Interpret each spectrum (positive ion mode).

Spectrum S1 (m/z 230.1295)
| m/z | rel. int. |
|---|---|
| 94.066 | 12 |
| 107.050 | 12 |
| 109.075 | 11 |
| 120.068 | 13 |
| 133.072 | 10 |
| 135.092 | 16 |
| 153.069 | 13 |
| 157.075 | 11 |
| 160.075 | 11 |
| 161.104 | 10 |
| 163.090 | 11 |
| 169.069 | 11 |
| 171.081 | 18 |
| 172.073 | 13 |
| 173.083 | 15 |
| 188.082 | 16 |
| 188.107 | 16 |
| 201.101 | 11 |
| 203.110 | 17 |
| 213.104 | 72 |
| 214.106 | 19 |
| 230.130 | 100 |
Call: The ion is C13H16N3O+. A better scan would help confirm this. Retention 268 s.

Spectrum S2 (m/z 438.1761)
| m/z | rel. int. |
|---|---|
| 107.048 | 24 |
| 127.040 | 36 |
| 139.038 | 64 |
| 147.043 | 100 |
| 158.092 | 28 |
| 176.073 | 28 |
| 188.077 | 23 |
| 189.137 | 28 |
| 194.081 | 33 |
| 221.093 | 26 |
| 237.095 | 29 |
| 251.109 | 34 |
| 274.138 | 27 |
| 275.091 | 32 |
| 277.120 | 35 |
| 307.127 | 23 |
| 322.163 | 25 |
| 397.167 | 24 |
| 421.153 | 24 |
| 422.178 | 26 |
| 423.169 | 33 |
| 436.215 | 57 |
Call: Unassigned. Retention 269 s.

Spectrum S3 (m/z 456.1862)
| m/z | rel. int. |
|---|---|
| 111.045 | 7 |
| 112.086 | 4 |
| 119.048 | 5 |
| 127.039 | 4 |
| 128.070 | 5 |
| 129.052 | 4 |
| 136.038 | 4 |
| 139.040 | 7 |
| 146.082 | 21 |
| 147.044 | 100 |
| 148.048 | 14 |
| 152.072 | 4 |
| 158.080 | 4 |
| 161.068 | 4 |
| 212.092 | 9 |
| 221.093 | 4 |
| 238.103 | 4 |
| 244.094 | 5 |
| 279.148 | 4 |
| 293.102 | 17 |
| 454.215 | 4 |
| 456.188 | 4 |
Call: Likely formula C21H29NO10 ([M+H]+, ion C21H30NO10+). Retention 269 s.
Fragment ions: 456.188 C21H30NO10+ (precursor); 293.102 C15H17O6+; 212.092 C10H14NO4+; 147.044 C9H7O2+; 146.082 C6H12NO3+; 139.040 C7H7O3+; 136.038 C7H6NO2+; 128.070 C6H10NO2+; 119.048 C8H7O+; 111.045 C6H7O2+

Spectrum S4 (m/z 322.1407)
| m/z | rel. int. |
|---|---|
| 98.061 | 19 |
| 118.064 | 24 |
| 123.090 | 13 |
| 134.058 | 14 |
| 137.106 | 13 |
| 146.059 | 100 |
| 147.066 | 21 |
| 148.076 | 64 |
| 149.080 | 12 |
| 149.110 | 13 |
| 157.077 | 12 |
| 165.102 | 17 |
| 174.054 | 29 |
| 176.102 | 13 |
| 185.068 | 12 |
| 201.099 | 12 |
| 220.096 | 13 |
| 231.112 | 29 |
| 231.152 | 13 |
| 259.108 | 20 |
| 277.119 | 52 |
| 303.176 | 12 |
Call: Best ion formula, uncertain: C15H20N3O5+. A better scan would help confirm this. Retention 270 s.
Fragment ions: 277.119 C14H17N2O4+ loss of CH3NO; 259.108 C14H15N2O3+ loss of CH5NO2; 231.112 C13H15N2O2+ loss of C2H5NO3; 220.096 C12H14NO3+; 185.068 C8H11NO4+•; 176.102 C6H14N3O3+; 174.054 C10H8NO2+; 165.102 C9H13N2O+; 157.077 C10H9N2+; 148.076 C9H10NO+; 147.066 C6H11O4+; 146.059 C9H8NO+; 123.090 C7H11N2+; 118.064 C8H8N+; 98.061 C5H8NO+

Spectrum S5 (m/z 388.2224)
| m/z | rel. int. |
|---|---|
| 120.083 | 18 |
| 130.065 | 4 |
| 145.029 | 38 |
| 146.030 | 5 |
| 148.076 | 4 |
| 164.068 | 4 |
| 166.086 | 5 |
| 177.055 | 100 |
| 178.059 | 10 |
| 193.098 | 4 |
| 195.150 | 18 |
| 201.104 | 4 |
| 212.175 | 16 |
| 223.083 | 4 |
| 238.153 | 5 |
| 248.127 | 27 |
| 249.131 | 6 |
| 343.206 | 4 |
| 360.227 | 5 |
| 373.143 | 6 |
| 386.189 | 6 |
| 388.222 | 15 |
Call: Likely formula C21H29N3O4 ([M+H]+, ion C21H30N3O4+). Retention 272 s.
Fragment ions: 388.222 C21H30N3O4+ (precursor); 360.227 C20H30N3O3+ loss of CO; 248.127 C14H18NO3+; 238.153 C12H20N3O2+; 212.175 C11H22N3O+; 195.150 C11H19N2O+; 193.098 C10H13N2O2+; 177.055 C10H9O3+; 166.086 C9H12NO2+; 145.029 C9H5O2+

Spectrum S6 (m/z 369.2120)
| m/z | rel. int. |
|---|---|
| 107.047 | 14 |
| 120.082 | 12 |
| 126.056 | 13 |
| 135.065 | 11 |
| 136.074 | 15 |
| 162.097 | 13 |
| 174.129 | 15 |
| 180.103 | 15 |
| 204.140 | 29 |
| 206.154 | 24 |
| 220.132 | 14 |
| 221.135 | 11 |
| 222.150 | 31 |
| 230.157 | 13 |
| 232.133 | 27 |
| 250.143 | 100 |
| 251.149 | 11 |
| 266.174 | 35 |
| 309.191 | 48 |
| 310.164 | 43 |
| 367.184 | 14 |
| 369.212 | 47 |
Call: Precursor loses C2H4O2 to 309.191. Fragments with one fitting formula: 126.056 C6H8NO2+, 120.082 C8H10N+. Retention 272 s.

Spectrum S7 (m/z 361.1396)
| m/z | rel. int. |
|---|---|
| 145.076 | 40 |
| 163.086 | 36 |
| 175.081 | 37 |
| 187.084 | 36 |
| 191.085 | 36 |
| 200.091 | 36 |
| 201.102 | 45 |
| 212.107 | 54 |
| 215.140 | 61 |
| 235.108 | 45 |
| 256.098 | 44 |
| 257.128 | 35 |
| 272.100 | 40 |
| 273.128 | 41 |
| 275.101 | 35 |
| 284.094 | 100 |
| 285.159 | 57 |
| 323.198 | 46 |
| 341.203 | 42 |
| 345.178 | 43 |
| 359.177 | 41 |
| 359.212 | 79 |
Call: The ion is C18H21N2O6+. A better scan would help confirm this. Retention 272 s.

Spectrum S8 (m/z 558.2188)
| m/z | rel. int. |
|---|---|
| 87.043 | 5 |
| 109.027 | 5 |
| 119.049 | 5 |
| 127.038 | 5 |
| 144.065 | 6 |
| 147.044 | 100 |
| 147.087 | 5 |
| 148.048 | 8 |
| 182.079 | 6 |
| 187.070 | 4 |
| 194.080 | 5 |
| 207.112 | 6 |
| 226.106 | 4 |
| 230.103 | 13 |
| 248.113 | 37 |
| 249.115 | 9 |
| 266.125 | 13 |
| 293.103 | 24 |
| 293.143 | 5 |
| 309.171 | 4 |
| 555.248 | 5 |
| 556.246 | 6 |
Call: Likely formula C25H35NO13 ([M+H]+, ion C25H36NO13+). Retention 273 s.
Fragment ions: 309.171 C17H25O5+; 293.103 C15H17O6+; 266.125 C10H20NO7+; 248.113 C10H18NO6+; 230.103 C10H16NO5+; 226.106 C11H16NO4+; 194.080 C10H12NO3+; 147.044 C9H7O2+; 144.065 C6H10NO3+; 127.038 C6H7O3+; 119.049 C8H7O+; 109.027 C6H5O2+; 87.043 C4H7O2+

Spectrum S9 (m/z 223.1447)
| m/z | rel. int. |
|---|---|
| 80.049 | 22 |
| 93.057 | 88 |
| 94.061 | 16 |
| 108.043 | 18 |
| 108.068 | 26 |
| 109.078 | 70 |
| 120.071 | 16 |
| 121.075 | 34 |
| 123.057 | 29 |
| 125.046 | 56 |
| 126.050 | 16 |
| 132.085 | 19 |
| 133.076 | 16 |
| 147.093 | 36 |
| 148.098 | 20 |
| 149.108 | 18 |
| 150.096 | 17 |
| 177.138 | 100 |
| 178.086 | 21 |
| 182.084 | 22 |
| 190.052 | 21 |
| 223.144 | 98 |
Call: Best ion formula, uncertain: C12H19N2O2+. Retention 273 s.

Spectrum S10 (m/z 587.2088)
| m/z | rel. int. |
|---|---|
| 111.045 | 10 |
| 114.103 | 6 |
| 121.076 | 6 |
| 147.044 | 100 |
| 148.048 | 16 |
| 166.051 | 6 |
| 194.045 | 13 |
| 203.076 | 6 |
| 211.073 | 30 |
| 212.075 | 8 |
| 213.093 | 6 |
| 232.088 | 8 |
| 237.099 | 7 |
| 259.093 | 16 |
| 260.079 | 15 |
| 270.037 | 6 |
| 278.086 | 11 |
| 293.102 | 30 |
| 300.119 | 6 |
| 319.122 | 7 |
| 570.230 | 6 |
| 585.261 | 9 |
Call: Candidate ion formulas, none certain: C25H35N2O14+, score 0.20. Fragments with one fitting formula: 121.076 C7H9N2+, 111.045 C6H7O2+. Retention 274 s.

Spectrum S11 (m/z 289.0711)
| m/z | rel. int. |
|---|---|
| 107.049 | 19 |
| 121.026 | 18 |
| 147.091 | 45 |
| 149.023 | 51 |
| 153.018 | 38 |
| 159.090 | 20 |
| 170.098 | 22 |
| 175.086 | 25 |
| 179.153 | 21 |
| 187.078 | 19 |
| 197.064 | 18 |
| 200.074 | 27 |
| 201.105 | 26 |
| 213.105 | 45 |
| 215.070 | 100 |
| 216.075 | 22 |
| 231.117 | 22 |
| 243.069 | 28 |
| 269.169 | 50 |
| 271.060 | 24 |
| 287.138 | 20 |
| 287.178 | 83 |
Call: The ion is C15H13O6+. Some main peaks are unassigned, so the spectrum may be mixed. Retention 275 s.

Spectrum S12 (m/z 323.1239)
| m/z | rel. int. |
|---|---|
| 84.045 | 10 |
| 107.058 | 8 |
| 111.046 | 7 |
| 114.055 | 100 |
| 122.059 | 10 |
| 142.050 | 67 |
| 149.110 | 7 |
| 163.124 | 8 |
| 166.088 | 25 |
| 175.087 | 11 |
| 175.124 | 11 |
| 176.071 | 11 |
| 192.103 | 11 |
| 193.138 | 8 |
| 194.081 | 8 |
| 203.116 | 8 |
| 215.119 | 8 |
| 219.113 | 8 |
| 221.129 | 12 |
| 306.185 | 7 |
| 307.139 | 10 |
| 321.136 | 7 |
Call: Best ion formula, uncertain: C15H19N2O6+. Retention 277 s.
Fragment ions: 221.129 C12H17N2O2+; 219.113 C12H15N2O2+; 203.116 C12H15N2O+; 194.081 C10H12NO3+; 176.071 C10H10NO2+; 175.087 C10H11N2O+; 163.124 C10H15N2+; 142.050 C6H8NO3+; 122.059 C7H8NO+; 114.055 C5H8NO2+; 84.045 C4H6NO+

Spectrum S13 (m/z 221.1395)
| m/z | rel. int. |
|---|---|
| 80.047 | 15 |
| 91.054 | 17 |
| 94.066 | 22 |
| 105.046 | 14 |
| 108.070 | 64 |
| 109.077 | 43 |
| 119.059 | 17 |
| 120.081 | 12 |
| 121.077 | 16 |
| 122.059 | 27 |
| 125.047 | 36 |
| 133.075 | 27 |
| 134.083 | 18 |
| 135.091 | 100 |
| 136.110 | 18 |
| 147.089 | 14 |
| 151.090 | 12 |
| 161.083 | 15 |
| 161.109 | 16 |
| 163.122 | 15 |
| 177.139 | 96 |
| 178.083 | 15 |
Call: Fragments with one fitting formula: 120.081 C8H10N+, 109.077 C6H9N2+, 94.066 C6H8N+. Retention 277 s.

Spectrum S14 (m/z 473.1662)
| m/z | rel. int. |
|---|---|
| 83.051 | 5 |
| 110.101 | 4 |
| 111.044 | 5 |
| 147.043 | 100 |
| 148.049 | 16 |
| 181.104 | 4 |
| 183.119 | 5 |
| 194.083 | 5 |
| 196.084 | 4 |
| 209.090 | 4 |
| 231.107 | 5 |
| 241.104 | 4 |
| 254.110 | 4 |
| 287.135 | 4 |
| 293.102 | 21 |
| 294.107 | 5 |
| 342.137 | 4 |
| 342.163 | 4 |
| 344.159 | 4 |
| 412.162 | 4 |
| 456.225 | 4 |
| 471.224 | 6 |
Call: Likely formula C21H28O12 ([M+H]+, ion C21H29O12+). Retention 280 s.
Candidates for C21H28O12 [M+H]+, with the chance of each: CC1OC(OC2C(O)C(O)OC(COC(=O)C=Cc3ccc(O)cc3)C2O)C(O)C(O)C1O (0.04); CC1OC(O)C(OC2OC(CO)C(O)C(O)C2OC(=O)C=Cc2ccc(O)cc2)C(O)C1O (0.03); O=C(C=Cc1ccc(O)cc1)OCC1OC(O)CC(O)C1OC1OC(CO)C(O)C(O)C1O (in silico) (0.03); something else (0.90)
Fragment ions: 293.102 C15H17O6+; 147.043 C9H7O2+; 111.044 C6H7O2+

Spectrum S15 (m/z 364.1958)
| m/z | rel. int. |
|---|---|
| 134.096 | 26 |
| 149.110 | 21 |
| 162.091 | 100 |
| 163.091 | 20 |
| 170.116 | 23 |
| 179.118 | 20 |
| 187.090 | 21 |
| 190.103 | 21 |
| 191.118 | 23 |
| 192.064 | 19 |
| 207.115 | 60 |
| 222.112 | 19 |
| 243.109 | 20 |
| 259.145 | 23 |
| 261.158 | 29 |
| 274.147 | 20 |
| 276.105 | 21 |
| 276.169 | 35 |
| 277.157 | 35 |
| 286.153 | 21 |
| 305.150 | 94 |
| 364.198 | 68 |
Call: Likely formula C17H25N5O4 ([M+H]+, ion C17H26N5O4+). A better scan would help confirm this. Retention 281 s.
Fragment ions: 364.198 C17H26N5O4+ (precursor); 305.150 C16H21N2O4+ loss of CH5N3; 286.153 C16H20N3O2+ loss of CH6N2O2; 276.169 C15H22N3O2+ loss of C2H4N2O2; 259.145 C15H19N2O2+; 243.109 C9H15N4O4+; 222.112 C12H16NO3+; 191.118 C11H15N2O+; 179.118 C10H15N2O+; 162.091 C10H12NO+; 134.096 C9H12N+

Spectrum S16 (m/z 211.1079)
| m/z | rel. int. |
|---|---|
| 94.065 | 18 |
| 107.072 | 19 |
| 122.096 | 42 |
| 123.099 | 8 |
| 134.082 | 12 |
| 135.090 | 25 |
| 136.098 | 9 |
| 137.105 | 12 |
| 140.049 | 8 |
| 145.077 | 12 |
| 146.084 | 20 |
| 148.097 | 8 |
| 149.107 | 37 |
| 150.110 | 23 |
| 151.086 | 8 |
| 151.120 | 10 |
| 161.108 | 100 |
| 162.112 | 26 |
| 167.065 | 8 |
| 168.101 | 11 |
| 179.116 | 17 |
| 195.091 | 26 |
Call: Best ion formula, uncertain: C10H15N2O3+. Retention 281 s.

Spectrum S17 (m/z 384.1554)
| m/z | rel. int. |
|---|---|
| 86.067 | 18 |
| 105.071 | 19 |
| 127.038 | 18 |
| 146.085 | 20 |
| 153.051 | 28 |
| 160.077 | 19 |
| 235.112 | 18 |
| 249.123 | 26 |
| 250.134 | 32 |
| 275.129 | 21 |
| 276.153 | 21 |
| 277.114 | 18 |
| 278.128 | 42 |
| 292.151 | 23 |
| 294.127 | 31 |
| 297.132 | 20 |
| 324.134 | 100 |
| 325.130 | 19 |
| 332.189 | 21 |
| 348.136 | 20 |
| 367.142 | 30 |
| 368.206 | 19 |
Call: Best ion formula, uncertain: C20H22N3O5+. Retention 281 s.
Fragment ions: 348.136 C20H18N3O3+ loss of 2 H2O; 325.130 C19H19NO4+•; 324.134 C18H18N3O3+ loss of C2H4O2; 294.127 C19H18O3+•; 278.128 C17H16N3O+; 275.129 C16H19O4+; 250.134 C16H16N3+; 249.123 C13H17N2O3+; 235.112 C17H15O+; 153.051 C3H9N2O5+; 105.071 C8H9+

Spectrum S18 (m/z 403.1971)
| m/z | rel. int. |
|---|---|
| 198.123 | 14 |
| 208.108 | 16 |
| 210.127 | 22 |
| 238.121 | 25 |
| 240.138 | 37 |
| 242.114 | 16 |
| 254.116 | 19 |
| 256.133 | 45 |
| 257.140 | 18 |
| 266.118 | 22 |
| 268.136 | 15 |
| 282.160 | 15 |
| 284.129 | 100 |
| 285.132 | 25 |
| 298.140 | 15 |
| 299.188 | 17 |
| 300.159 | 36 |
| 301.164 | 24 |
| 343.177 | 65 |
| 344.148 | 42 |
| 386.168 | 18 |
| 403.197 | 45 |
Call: Best ion formula, uncertain: C20H27N4O5+. Retention 283 s.
Fragment ions: 403.197 C20H27N4O5+ (precursor); 386.168 C20H24N3O5+ loss of NH3; 344.148 C19H22NO5+ loss of CH5N3; 343.177 C18H23N4O3+ loss of C2H4O2; 301.164 C16H21N4O2+; 300.159 C18H22NO3+; 299.188 C17H23N4O+; 298.140 C13H20N3O5+; 284.129 C17H18NO3+; 282.160 C17H20N3O+; 266.118 C17H16NO2+; 257.140 C14H17N4O+; 256.133 C16H18NO2+; 242.114 C10H16N3O4+; 240.138 C16H18NO+; 210.127 C15H16N+; 208.108 C10H14N3O2+; 198.123 C9H16N3O2+

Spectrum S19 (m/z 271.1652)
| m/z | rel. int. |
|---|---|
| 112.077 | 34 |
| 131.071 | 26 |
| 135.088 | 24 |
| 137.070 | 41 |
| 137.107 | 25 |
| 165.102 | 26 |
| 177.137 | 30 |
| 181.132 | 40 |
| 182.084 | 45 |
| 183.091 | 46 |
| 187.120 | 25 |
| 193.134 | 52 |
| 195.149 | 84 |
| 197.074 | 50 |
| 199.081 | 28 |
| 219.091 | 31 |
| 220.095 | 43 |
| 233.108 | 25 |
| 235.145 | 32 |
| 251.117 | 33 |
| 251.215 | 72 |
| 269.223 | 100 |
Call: Precursor loses 2 H2O to 235.145. Fragments with one fitting formula: 137.107 C8H13N2+, 112.077 C6H10NO+. Retention 285 s.

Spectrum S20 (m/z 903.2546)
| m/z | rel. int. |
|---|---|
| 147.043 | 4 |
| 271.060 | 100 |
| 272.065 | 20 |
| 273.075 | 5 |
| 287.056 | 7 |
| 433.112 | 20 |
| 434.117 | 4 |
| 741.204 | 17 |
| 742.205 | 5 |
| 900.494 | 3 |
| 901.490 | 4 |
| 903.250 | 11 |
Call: Likely formula C42H47O22 ([M]+, ion C42H47O22+). Retention 289 s.
Candidates, with the chance of each: O=C(C=Cc1ccc(O)cc1)OCC1OC(Oc2cc3c(OC4OC(CO)C(O)C(O)C4O)cc(=O)cc-3oc2-c2ccc(O)cc2)C(OC2OC(CO)C(O)C(O)C2O)C(O)C1O as [M+H]+ (0.05); O=C(C=Cc1ccc(O)cc1)OCC1OC(OC2C(Oc3cc4c(OC5OC(CO)C(O)C(O)C5O)cc(O)cc4[o+]c3-c3ccc(O)cc3)OC(CO)C(O)C2O)C(O)C(O)C1O as [M]+ (0.05); something else (0.90)
Fragment ions: 903.250 C42H47O22+ (precursor); 741.204 C36H37O17+; 433.112 C21H21O10+; 287.056 C15H11O6+; 273.075 C15H13O5+; 271.060 C15H11O5+

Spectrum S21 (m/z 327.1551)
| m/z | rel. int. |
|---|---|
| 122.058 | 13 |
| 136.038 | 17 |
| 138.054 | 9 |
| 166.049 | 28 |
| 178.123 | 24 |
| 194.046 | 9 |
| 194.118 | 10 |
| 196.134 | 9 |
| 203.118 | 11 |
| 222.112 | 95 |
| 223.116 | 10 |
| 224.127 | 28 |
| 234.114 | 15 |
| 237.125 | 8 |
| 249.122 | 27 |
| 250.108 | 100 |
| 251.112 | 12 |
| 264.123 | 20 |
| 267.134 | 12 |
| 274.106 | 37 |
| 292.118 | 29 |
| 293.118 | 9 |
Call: Best ion formula, uncertain: C15H23N2O6+. Retention 291 s.
Fragment ions: 292.118 C15H18NO5+ loss of H2O + NH3; 274.106 C15H16NO4+ loss of 2 H2O + NH3; 267.134 C13H19N2O4+ loss of C2H4O2; 264.123 C14H18NO4+ loss of CH5NO2; 250.108 C13H16NO4+ loss of C2H7NO2; 249.122 C13H17N2O3+ loss of C2H6O3; 234.114 C13H16NO3+ loss of C2H7NO3; 224.127 C12H18NO3+; 222.112 C12H16NO3+; 203.118 C12H15N2O+; 196.134 C11H18NO2+; 194.118 C11H16NO2+; 194.046 C9H8NO4+; 178.123 C11H16NO+; 166.049 C8H8NO3+; 138.054 C7H8NO2+

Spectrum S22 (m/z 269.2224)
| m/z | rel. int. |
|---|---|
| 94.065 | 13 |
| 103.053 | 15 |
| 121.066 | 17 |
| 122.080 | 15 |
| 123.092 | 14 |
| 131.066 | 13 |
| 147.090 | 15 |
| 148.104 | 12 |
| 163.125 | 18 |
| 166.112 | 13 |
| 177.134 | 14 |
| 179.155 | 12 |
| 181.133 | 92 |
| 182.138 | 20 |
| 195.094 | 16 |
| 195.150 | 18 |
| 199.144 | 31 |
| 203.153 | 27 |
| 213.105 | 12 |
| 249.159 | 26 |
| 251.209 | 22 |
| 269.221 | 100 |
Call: Best ion formula, uncertain: C15H29N2O2+. The call may need more than this one scan. Retention 292 s.

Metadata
Species: Solanum tuberosum
Instrument: maXis Impact
Method: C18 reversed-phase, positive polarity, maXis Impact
Material: potato tuber
Strain: Mountain Rose
Treatment: Chips
Flesh color: Red
Dataset: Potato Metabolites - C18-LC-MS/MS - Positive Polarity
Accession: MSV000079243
